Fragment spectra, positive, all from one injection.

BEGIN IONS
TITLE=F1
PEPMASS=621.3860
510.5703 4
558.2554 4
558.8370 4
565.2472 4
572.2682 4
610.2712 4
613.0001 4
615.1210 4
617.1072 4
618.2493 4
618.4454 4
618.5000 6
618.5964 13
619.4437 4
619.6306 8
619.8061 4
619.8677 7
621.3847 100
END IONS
Composition C30H54N4NaO8+; not identified further. Another ion of the same compound would help confirm this. Retention time: 10.5 min.

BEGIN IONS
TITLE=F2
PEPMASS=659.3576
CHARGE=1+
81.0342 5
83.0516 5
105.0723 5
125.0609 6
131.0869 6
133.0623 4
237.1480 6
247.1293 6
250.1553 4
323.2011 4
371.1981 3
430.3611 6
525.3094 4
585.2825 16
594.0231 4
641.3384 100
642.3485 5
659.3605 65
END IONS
No confident match or formula. Retention time: 9.7 min.

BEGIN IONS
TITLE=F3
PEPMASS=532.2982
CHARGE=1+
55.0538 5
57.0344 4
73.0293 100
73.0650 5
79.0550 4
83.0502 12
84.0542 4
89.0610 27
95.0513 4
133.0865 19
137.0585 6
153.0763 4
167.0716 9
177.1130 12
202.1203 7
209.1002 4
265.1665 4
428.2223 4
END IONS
Not annotated. Retention time: 9.7 min.

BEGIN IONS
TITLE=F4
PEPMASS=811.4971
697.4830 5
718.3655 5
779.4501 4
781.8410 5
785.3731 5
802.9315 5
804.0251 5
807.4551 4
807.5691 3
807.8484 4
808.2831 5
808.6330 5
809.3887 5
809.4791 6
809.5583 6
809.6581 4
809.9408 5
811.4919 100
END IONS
Ion formula probably C36H75O19+. Another ion of the same compound would help confirm this. Retention time: 10.5 min.

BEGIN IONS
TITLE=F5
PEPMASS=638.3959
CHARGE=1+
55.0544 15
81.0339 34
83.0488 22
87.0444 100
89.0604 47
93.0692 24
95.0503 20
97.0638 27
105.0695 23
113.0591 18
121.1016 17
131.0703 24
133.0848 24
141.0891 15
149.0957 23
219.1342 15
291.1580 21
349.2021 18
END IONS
No annotation. Retention time: 9.5 min.

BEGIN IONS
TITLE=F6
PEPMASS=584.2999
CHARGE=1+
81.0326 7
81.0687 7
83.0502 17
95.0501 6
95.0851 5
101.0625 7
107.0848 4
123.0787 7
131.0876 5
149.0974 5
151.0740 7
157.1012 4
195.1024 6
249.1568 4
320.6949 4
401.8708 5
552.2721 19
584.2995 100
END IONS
Mass differences fit CH4O to 552.2721. Retention time: 9.6 min.

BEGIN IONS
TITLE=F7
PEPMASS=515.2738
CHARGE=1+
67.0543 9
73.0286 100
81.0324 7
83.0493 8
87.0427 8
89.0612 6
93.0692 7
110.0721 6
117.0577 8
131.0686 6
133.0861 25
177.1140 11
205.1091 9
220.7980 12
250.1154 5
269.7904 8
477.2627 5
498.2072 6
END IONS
C22H43O13+; most likely C22H42O13 as [M+H]+. No structure assigned. Likely class: Carboxylic acids and derivatives. Retention time: 9.7 min.
Peaks:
  67.0543 C5H7+
  73.0286 C3H5O2+
  83.0493 C5H7O+
  133.0861 C6H13O3+
  177.1140 C8H17O4+
Structure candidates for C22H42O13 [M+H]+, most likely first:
  O=C(O)CCOCCOCCOCCOCCOCCOCCOCCOCCOCCC(=O)O (0.38)
  COC(=O)COCCOCCOCCOCCOCCOCCOCCOCCOCC(=O)OC (0.09)
  COC(=O)COCCOCCOCCOCCOCCOCCOCCOCCOCCC(=O)O (0.05)
  other (0.48)

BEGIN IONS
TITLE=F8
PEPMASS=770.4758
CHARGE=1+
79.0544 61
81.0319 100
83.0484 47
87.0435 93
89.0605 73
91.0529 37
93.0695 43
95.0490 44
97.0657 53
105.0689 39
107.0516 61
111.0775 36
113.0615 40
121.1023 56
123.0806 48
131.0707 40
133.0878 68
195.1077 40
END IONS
Unassigned. Retention time: 10.2 min.

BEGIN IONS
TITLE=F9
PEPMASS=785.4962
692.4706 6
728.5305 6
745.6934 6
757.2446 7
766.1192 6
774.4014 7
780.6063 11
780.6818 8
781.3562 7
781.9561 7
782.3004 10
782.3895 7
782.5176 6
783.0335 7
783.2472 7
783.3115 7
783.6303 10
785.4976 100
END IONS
Ion formula probably C34H74NO18+. What was isolated is the M+1 isotope of that ion. Retention time: 10.3 min.

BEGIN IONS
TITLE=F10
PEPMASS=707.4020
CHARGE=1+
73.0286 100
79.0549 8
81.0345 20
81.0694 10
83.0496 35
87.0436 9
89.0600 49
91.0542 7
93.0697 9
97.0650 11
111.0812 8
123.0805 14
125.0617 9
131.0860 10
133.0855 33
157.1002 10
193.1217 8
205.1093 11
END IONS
Unassigned. Retention time: 10.4 min.

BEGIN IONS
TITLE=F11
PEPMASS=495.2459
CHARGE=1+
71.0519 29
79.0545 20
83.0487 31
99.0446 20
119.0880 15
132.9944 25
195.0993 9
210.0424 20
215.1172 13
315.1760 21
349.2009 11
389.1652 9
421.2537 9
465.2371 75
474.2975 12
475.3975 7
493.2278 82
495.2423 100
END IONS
Unassigned. Retention time: 10.0 min.

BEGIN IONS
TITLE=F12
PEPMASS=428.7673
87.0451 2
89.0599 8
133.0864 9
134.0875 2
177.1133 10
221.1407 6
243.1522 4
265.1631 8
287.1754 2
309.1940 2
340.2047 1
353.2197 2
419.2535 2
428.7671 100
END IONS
Not annotated. Retention time: 10.7 min.

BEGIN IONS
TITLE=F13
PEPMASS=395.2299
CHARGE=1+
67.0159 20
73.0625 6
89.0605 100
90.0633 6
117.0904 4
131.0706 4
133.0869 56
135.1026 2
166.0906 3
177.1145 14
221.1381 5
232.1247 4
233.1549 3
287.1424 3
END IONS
Probably not a sample metabolite as such: magnesium adduct ion, MgC18H33N3O5+. Retention time: 10.3 min.

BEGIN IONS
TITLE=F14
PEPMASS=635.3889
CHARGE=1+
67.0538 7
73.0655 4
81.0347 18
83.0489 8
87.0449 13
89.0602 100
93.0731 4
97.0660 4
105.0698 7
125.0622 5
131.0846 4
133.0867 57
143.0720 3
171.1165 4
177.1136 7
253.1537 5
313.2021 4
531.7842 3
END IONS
Likely HO-PEG14-OH, OCCOCCOCCOCCOCCOCCOCCOCCOCCOCCOCCOCCOCCOCCO (C28H58O15, [M+H]+). Likely class: Organooxygen compounds. This scan alone may not settle the call. Retention time: 9.6 min.
Peaks:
  67.0538 C5H7+
  81.0347 C5H5O+
  83.0489 C5H7O+
  87.0449 C4H7O2+
  89.0602 C4H9O2+ from *CCOCCO
  105.0698 C8H9+
  133.0867 C6H13O3+ from *CCOCCOCCO
  177.1136 C8H17O4+ from *CCOCCOCCOCCO
Structure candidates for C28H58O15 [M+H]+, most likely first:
  HO-PEG14-OH, OCCOCCOCCOCCOCCOCCOCCOCCOCCOCCOCCOCCOCCOCCO (0.77)
  other (0.23)

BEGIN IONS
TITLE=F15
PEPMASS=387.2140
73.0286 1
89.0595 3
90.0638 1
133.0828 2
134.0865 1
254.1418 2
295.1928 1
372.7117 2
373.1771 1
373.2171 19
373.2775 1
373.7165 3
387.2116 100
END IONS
Unassigned. Retention time: 10.6 min.

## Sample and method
Sample origin: Mus musculus
MS platform: 6545 Q-TOF LC/MS
Preparation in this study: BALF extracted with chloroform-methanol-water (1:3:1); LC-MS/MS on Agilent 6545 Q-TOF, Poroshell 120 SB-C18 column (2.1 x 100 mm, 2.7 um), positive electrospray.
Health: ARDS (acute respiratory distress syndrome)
Material: bronchoalveolar lavage fluid
Latitude and longitude as deposited: 40.00 N, 83.02 W
Treatment: IL-10 engineered extracellular vesicles
Extract: chloroform-methanol-water (1:3:1)
Dataset: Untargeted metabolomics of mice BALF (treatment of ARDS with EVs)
Keywords: BALF, Mouse, ARDS, Lung inflammation, Extracellular vesicles
